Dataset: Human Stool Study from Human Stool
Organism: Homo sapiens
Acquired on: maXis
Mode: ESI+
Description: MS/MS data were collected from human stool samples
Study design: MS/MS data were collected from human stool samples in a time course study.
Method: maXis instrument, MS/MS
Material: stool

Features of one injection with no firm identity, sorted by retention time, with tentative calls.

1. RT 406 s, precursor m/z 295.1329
dominant, above 25% of base peak: 107.050 [C7H7O+]; 121.066 [C8H9O+]
intermediate, 5-25%: 147.081 [C10H11O+]; 173.060 [C11H9O2+]; 149.061 [C9H9O2+]; 103.056; 145.064 [C10H9O+]; 171.081 [C12H11O+]; 108.054; 122.071; 187.076 [C12H11O2+]; 148.085
minor, below 5%: 174.064; 133.067; 188.084; 127.058; 91.054; 119.086
Annotation?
Best ion formula, uncertain: C19H19O3+. A better scan would help confirm this. Confidence 0.86.

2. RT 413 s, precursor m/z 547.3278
dominant, above 25% of base peak: 422.244 [C25H32N3O3+]; 255.149 [C16H19N2O+]; 423.247; 547.328 [C32H43N4O4+ (precursor)]
intermediate, 5-25%: 424.249; 256.151
minor, below 5%: 271.140 [C11H19N4O4+]; 362.227; 257.164
Annotation?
C32H43N4O4+; most likely C32H42N4O4 as [M+H]+. No structure assigned. Confidence 0.79.

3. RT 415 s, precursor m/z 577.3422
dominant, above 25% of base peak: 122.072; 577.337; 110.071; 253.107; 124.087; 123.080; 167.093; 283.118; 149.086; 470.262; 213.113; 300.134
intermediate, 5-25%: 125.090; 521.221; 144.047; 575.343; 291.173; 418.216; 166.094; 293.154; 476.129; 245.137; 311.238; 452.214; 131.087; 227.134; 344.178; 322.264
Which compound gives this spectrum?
Low-mass fragments fit 124.087 C6H10N3+, 110.071 C5H8N3+.

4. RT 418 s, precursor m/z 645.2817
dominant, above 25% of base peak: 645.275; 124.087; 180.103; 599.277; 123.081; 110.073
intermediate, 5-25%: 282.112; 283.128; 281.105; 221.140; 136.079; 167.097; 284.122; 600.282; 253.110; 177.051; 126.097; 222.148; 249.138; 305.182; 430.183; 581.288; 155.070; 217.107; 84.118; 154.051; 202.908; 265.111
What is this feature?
Losses from the precursor: CH2O2 to 599.277. Low-mass fragments fit 154.051 C7H8NO3+, 123.081 C8H11O+.

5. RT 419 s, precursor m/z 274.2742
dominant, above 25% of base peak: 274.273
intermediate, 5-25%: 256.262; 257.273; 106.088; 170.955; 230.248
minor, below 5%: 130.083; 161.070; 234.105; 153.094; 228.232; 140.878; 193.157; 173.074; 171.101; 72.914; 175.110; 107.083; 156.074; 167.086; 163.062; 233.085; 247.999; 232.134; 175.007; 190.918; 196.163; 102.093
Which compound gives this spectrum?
Best ion formula, uncertain: C16H36NO2+.

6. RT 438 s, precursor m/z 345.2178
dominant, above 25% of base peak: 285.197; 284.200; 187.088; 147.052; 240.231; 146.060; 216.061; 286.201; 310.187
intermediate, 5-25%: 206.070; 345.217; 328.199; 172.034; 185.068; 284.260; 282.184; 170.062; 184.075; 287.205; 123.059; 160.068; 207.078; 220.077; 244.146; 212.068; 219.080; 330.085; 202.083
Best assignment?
Best ion formula, uncertain: C20H29N2O3+. A better scan would help confirm this. Much of the strong signal is not assigned to this ion.

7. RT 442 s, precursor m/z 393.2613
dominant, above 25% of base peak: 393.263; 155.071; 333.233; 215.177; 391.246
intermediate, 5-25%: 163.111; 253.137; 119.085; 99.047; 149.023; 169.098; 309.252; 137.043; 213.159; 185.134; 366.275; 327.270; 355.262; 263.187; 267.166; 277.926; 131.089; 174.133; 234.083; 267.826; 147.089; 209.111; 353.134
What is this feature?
Best ion formula, uncertain: C23H37O5+. A better scan would help confirm this. Much of the strong signal is not assigned to this ion.

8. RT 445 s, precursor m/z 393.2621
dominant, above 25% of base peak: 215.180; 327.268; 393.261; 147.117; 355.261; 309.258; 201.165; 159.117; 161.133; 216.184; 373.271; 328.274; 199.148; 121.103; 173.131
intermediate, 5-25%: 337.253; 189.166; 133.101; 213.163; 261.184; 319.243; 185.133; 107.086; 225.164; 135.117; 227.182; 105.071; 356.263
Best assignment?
Low-mass fragments fit 161.133 C12H17+, 159.117 C12H15+, 147.117 C11H15+, 135.117 C10H15+, 133.101 C10H13+, 107.086 C8H11+, 105.071 C8H9+. Tentative formulas, best first: C23H37O5+ (score 0.14, explains 55%).

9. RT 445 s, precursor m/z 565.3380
dominant, above 25% of base peak: 291.170 [C16H23N2O3+]; 273.158; 150.091 [C9H12NO+]; 275.175 [C16H23N2O2+]; 122.098; 247.177 [C10H23N4O3+]; 440.255 [C25H34N3O4+]
intermediate, 5-25%: 122.072 [C6H8N3+]; 274.167 [C16H22N2O2+•]; 149.091; 155.049 [C11H7O+]; 148.076 [C9H10NO+]; 441.259; 315.127 [C21H17NO2+•]; 292.172; 253.106 [C11H15N3O4+•]; 276.177; 221.128 [C12H17N2O2+]; 135.079 [C7H9N3+•]; 275.217; 107.077; 405.229 [C24H29N4O2+]; 422.239; 257.171; 297.163 [C23H21+]; 86.080; 171.991; 167.090
Annotation?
Best ion formula, uncertain: C32H45N4O5+. Confidence 0.56.

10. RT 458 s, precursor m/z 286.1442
dominant, above 25% of base peak: 201.055 [C12H9O3+ (C5H11N lost)]; 135.045 [C8H7O2+]; 171.044 [C11H7O2+]
intermediate, 5-25%: 202.057; 115.056; 143.050 [C10H7O+]; 286.143 [C17H20NO3+ (precursor)]; 173.059; 159.047; 136.049; 117.069 [C9H9+]; 151.096; 144.052
minor, below 5%: 145.066 [C10H9O+]; 202.087 [C12H12NO2+ (C5H8O lost)]; 143.088; 105.073; 244.077; 159.126; 239.770; 174.056; 167.092; 236.907; 120.020; 265.109; 191.036; 170.960; 227.188
Annotation?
The ion is C17H20NO3+. A better scan would help confirm this. Confidence 0.98.

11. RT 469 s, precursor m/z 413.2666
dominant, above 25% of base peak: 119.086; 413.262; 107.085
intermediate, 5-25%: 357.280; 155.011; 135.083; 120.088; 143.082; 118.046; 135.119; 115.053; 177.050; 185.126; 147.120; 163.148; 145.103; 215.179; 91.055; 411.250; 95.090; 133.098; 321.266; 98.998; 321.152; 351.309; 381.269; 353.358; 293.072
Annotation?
Low-mass fragments fit 163.148 C12H19+, 143.082 C6H11N2O2+, 119.086 C9H11+, 107.085 C8H11+, 91.055 C7H7+.

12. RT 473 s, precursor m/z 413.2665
dominant, above 25% of base peak: 413.265 [C24H38NaO4+ (precursor)]
intermediate, 5-25%: 119.086 [C9H11+]
minor, below 5%: 135.081 [C9H11O+]; 155.009; 107.086 [C8H11+]; 98.987; 161.130; 120.091; 395.864; 159.115; 91.058; 209.137; 149.058 [C7H10NaO2+]; 411.227; 103.053; 131.088; 147.115; 223.141; 309.262; 352.193; 411.757; 128.070; 155.068 [C6H12NaO3+]; 350.889; 144.062; 171.118; 284.972; 358.274
Identity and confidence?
Best ion formula, uncertain: C24H38NaO4+. Confidence 0.78.

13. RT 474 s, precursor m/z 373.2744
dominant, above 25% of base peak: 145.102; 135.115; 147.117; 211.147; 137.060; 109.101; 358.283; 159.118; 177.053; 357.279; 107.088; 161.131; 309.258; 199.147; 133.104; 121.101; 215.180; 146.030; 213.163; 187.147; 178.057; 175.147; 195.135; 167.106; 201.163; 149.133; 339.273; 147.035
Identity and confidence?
The ion is C24H37O3+.

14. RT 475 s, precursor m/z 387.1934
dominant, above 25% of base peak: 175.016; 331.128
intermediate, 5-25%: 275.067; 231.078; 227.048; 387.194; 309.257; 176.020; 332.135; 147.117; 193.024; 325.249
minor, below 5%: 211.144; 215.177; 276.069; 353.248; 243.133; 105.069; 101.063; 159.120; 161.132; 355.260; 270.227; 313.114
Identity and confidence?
Best ion formula, uncertain: C21H27N2O5+. A better scan would help confirm this. Much of the strong signal is not assigned to this ion.

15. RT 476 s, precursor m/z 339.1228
dominant, above 25% of base peak: 177.055 [C10H9O3+]; 147.044 [C9H7O2+]; 145.028 [C9H5O2+]; 223.075 [C15H11O2+]; 119.048 [C8H7O+]; 195.081 [C14H11O+]
intermediate, 5-25%: 255.102 [C16H15O3+ (C4H4O2 lost)]; 224.079; 161.059; 131.053; 117.035 [C8H5O+]; 175.074; 137.059 [C8H9O2+]; 133.060; 146.035; 269.114; 148.051; 130.089; 151.037; 256.101; 159.119; 178.174; 91.058; 149.118; 119.025; 178.056; 219.060; 254.100
Which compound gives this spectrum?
[M+H]+ of C20H18O5; probably Demethoxycurcumin, COc1cc(C=CC(=O)CC(=O)C=Cc2ccc(O)cc2)ccc1O or a near isomer. A better scan would help confirm this. Confidence 0.82.
Candidates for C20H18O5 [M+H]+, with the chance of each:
- 0.24 Demethoxycurcumin, COc1cc(C=CC(=O)CC(=O)C=Cc2ccc(O)cc2)ccc1O
- 0.14 COc1cc(C=CC(=O)CC(=O)C=Cc2cccc(O)c2)ccc1O
- 0.09 COc1cccc(C=CC(=O)CC(=O)C=Cc2ccc(O)cc2)c1O
- 0.08 COc1ccc(C=CC(=O)CC(=O)C=Cc2ccc(O)cc2)cc1O
- 0.06 COc1ccc(O)c(C=CC(=O)CC(=O)C=Cc2ccc(O)cc2)c1
- 0.39 not listed

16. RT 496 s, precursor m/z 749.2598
dominant, above 25% of base peak: 177.055 [C10H9O3+]; 145.029 [C9H5O2+]
intermediate, 5-25%: 231.066 [C13H11O4+]; 257.080 [C15H13O4+]; 437.191 [C33H25O+]; 178.058; 259.095; 285.114 [C17H17O4+]; 381.133 [C22H21O6+]; 146.034
minor, below 5%: 369.133 [C21H21O6+]; 438.194; 149.062
Which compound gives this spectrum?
Best ion formula, uncertain: C43H41O12+. Confidence 0.53.

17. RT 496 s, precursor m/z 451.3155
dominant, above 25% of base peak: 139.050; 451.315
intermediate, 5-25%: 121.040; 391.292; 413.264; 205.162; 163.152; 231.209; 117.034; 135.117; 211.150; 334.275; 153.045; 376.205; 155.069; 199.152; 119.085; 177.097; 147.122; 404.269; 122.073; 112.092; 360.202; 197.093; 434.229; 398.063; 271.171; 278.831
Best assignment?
Low-mass fragments fit 139.050 C6H7N2O2+, 135.117 C10H15+, 119.085 C9H11+.

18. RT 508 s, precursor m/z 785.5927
dominant, above 25% of base peak: 357.279 [C24H37O2+]
intermediate, 5-25%: 358.281; 355.263 [C24H35O2+]; 437.195; 339.266; 373.276 [C24H37O3+]; 356.265; 373.230; 438.192; 195.139; 337.253 [C24H33O+]; 243.211 [C18H27+]
minor, below 5%: 340.268; 215.177; 321.258 [C24H33+]; 229.198; 175.149 [C13H19+]; 147.121; 149.131; 359.285; 375.253; 155.070; 189.163; 161.131; 102.057; 177.054; 109.100; 415.205
Which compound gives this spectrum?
The ion is C48H81O8+. A better scan would help confirm this. Confidence 0.96.

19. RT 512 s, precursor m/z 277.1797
dominant, above 25% of base peak: 137.060 [C8H9O2+]
intermediate, 5-25%: 147.115; 142.079; 149.025; 95.089; 133.100; 105.071 [C8H9+]; 91.056; 160.093; 133.064 [C9H9O+]; 125.058; 196.057; 102.019; 121.030; 135.082; 101.000; 109.068; 203.179 [C15H23+ (C2H2O3 lost)]; 168.085; 223.049; 203.086; 218.048; 99.991; 119.088; 117.071 [C9H9+]; 150.059; 153.027; 171.082
Best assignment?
Best ion formula, uncertain: C17H25O3+. Confidence 0.87.
